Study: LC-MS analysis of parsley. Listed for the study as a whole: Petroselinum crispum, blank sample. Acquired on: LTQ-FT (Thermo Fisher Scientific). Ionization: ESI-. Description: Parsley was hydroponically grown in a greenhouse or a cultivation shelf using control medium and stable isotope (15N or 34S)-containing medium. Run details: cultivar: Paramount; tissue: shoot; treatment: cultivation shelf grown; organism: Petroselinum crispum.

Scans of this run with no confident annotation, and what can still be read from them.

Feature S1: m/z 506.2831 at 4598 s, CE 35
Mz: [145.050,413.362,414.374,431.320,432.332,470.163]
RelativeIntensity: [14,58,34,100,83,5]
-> Tentative composition C28H41O8-. The selected precursor is its M+1 isotope peak.

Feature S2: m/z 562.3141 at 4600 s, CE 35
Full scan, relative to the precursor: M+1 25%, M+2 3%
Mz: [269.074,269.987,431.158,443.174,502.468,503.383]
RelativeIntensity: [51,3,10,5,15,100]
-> Tentative composition C27H49NO9P-. This scan alone may not settle the call. Much of the strong signal is not assigned to this ion.

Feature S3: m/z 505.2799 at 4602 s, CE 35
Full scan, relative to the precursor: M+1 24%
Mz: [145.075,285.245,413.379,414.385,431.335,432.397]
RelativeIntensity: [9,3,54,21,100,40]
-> Ion formula C28H41O8-; adduct and structure open. This scan alone may not settle the call. Much of the strong signal is not assigned to this ion.

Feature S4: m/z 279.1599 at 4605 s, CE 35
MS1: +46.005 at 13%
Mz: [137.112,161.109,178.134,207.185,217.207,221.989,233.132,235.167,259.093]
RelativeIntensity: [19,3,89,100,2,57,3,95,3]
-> Tentative composition C16H23O4-. Much of the strong signal is not assigned to this ion.

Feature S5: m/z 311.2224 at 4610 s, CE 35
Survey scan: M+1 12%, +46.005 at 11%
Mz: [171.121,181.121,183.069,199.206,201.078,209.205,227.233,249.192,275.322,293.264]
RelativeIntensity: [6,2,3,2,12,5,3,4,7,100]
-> Tentative composition C18H31O4-. Much of the strong signal is not assigned to this ion.

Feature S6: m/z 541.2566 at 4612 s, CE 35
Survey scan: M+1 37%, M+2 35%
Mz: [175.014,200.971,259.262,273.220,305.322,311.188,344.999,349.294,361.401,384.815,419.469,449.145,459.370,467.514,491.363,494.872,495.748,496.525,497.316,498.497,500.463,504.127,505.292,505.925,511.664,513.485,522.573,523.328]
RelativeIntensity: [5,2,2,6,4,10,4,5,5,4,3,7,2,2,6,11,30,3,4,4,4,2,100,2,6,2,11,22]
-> Tentative composition C28H42ClO8-. This ion alone may not settle the call. Much of the strong signal is not assigned to this ion.

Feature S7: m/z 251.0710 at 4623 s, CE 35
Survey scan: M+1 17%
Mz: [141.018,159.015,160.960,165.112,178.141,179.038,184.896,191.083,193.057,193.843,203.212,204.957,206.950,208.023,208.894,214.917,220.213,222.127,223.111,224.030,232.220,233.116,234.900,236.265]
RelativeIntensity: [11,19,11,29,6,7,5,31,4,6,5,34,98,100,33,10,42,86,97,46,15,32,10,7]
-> Tentative composition C16H11O3-. This scan alone may not settle the call.

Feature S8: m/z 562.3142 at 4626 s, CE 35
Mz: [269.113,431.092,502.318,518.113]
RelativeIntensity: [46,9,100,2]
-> Candidate ion formulas, none certain: C29H44N3O8- 0.10. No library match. The spectrum may be mixed.
